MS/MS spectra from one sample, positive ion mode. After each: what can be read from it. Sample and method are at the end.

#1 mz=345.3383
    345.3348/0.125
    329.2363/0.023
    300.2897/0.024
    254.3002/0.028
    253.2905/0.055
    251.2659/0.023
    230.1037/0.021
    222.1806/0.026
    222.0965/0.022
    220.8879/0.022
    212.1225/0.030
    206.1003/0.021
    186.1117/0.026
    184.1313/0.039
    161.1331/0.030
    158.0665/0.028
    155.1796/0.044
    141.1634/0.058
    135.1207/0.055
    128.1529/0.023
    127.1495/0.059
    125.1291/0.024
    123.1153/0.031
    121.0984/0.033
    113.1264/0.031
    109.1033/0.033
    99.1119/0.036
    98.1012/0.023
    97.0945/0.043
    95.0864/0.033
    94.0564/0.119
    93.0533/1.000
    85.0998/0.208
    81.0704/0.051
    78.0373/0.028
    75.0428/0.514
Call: Composition C21H45O3+; not identified further. A better scan would help confirm this. tR 11.2 min.

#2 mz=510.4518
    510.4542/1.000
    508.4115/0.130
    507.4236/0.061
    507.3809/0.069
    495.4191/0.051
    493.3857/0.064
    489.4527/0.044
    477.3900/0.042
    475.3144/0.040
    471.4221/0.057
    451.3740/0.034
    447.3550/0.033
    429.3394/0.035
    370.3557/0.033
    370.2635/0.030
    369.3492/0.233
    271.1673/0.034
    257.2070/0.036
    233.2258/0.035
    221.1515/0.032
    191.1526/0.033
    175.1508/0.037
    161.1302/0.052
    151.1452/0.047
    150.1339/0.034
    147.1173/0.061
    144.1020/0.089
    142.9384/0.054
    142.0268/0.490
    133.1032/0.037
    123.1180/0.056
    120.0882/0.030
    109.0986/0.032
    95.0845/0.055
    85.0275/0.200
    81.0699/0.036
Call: Small ions: 147.1173 C11H15+, 123.1180 C9H15+, 81.0699 C6H9+. tR 11.2 min.

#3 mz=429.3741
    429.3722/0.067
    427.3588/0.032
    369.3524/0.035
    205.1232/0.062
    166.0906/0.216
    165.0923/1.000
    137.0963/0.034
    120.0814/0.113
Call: Ranked ion formulas (unconfirmed): C29H49O2+, score 0.82. Under C29H49O2+: fragments: 205.1232 C13H17O2+, 165.0923 C10H13O2+. tR 11.1 min.

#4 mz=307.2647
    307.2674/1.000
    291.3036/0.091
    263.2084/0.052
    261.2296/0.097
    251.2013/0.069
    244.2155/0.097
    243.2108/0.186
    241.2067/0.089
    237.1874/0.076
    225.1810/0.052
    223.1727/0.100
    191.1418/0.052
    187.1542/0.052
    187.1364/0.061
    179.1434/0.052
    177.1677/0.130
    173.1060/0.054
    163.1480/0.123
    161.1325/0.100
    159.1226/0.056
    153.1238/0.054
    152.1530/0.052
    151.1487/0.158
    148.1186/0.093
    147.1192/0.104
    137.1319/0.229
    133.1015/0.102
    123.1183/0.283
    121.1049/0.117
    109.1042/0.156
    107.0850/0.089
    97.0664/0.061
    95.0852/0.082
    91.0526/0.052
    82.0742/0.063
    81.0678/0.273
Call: Precursor loses C4H8 to 251.2013. Small ions: 163.1480 C12H19+, 161.1325 C12H17+, 151.1487 C11H19+, 133.1015 C10H13+, 123.1183 C9H15+, 95.0852 C7H11+. tR 11.2 min.

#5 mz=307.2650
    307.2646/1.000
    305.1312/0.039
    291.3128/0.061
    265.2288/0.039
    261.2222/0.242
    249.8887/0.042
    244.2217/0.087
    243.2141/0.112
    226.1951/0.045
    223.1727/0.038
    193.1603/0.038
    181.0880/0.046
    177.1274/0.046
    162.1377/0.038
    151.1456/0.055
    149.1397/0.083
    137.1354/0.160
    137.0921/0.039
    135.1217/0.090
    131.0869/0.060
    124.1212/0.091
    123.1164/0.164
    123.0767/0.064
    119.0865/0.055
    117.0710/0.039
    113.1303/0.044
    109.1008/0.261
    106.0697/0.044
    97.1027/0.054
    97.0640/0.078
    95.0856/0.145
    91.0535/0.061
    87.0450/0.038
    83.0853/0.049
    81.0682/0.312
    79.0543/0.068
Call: Composition C20H35O2+; not identified further. tR 11.2 min.

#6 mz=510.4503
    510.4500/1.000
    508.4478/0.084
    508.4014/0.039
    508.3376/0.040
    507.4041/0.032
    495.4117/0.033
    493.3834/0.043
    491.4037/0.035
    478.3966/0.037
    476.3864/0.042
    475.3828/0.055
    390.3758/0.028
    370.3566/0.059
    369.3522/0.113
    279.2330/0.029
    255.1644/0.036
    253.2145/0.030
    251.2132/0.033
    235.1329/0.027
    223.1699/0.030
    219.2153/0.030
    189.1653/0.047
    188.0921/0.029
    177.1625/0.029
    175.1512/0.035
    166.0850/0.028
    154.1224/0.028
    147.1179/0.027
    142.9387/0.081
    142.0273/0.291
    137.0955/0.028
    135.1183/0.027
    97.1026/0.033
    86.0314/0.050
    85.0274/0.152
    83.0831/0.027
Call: Small ions: 147.1179 C11H15+, 135.1183 C10H15+. tR 11.2 min.

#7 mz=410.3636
    410.3649/0.800 [C25H48NO3+ (precursor)]
    408.3525/0.184
    408.2870/0.057
    407.7841/0.077
    393.3468/0.047
    392.3509/0.124 [C25H46NO2+ (H2O lost)]
    391.3660/0.064
    389.7184/0.072
    383.2260/0.070
    364.3501/0.077
    364.3225/0.050 [C23H42NO2+ (C2H6O lost)]
    310.2710/0.047
    269.2307/0.054
    253.2124/0.054
    245.2245/0.044
    217.1946/0.086 [C16H25+]
    216.0474/0.050
    191.1496/0.070
    191.1147/0.055
    188.1470/0.046
    181.1576/0.046
    174.9862/0.060
    172.1149/0.044
    161.1368/0.047
    161.0967/0.052 [C11H13O+]
    149.1323/0.130 [C11H17+]
    147.1177/0.055 [C11H15+]
    135.1149/0.072
    126.0917/0.054 [C7H12NO+]
    125.1343/0.044
    119.0880/0.093
    118.0864/1.000 [C5H12NO2+]
    113.0931/0.042
    111.1167/0.052 [C8H15+]
    85.0400/0.042
    79.0538/0.049 [C6H7+]
Call: Likely formula C25H47NO3 ([M+H]+, ion C25H48NO3+). Confidence 0.82. tR 11.1 min.

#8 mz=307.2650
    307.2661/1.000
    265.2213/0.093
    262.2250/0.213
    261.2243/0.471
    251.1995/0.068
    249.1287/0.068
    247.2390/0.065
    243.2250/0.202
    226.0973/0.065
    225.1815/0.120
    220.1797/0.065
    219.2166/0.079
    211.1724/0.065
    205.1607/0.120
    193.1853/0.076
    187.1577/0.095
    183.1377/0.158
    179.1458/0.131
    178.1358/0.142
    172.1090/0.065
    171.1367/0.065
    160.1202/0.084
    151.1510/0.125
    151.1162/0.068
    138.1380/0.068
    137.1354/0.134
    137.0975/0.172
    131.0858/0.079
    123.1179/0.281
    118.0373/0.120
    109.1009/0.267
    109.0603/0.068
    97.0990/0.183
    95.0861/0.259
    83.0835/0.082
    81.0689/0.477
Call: Composition C20H35O2+; not identified further. tR 11.1 min.

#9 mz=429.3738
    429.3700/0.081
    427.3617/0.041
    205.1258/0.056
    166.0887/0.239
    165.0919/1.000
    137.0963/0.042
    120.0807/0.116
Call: Ranked ion formulas (unconfirmed): C29H49O2+, score 0.25. Small ions: 120.0807 C8H10N+. tR 11.1 min.

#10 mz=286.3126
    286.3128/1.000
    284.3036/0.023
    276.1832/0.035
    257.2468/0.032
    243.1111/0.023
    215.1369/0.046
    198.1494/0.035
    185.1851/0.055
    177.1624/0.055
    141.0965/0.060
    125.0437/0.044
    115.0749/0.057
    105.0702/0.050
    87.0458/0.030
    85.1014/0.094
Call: Best ion formula, uncertain: C18H40NO+. A better scan would help confirm this. tR 11.2 min.

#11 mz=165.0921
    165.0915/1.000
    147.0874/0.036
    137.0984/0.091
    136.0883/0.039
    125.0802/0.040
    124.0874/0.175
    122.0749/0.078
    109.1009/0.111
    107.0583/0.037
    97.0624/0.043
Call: Best ion formula, uncertain: C10H13O2+. Possibly formed in the source. tR 11.1 min.

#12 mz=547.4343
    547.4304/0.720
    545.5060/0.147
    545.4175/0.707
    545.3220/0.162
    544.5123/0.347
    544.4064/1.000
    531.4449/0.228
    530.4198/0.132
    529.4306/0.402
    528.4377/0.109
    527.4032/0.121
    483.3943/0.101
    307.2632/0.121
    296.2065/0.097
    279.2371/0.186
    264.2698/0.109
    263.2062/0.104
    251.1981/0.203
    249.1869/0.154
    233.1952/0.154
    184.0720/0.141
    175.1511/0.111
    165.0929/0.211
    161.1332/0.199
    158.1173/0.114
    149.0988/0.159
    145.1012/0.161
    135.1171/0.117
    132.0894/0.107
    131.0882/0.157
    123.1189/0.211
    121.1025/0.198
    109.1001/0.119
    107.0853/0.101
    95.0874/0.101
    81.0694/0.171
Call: Small ions: 161.1332 C12H17+, 145.1012 C11H13+, 135.1171 C10H15+, 121.1025 C9H13+, 107.0853 C8H11+. tR 11.1 min.

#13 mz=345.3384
    345.3350/0.109 [C21H45O3+ (precursor)]
    343.2602/0.060
    330.2408/0.077
    329.2948/0.055
    328.2269/0.062
    327.3250/0.052 [C21H43O2+ (H2O lost)]
    325.6825/0.099
    316.2336/0.052
    286.2206/0.042
    285.2183/0.047
    278.2197/0.052
    274.2326/0.080
    271.0933/0.042
    244.0952/0.082
    221.8941/0.070
    211.2471/0.117
    205.0379/0.045
    197.1275/0.070
    141.1660/0.189
    140.1478/0.045
    139.0812/0.047
    127.1525/0.087
    125.1326/0.075 [C9H17+]
    123.1193/0.065
    113.1350/0.057
    112.9846/0.050
    109.0762/0.072
    108.0819/0.065
    107.0873/0.062
    99.1166/0.075 [C7H15+]
    97.1008/0.154 [C7H13+]
    93.0539/1.000 [C3H9O3+]
    85.1003/0.204 [C6H13+]
    83.0821/0.077
    81.0688/0.042
    75.0430/0.779 [C3H7O2+]
Call: Likely formula C21H44O3 ([M+H]+, ion C21H45O3+). Confidence 0.84. tR 11.2 min.

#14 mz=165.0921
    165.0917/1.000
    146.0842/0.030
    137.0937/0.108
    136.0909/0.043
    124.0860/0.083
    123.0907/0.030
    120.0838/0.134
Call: Best ion formula, uncertain: C10H13O2+. A better scan would help confirm this. tR 11.1 min.

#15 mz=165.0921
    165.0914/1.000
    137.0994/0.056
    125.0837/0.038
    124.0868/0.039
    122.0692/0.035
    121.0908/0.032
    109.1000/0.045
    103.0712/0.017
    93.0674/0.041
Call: Best ion formula, uncertain: C10H13O2+. A better scan would help confirm this. tR 11.1 min.

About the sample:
Sample origin: Mus musculus
Mass spectrometer: maXis
Study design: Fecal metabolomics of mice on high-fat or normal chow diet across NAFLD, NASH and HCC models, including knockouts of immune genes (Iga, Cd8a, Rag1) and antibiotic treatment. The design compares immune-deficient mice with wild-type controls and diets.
Time: 6 months
Material: feces
Treatment: high-fat diet
Extract: ethanol-water (9:1)
Antibiotics: none
Method: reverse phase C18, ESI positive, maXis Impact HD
Health: NASH, obesity, CD8KO
Strain: C57Bl/6
Genotype: Cd8a knockout
Project: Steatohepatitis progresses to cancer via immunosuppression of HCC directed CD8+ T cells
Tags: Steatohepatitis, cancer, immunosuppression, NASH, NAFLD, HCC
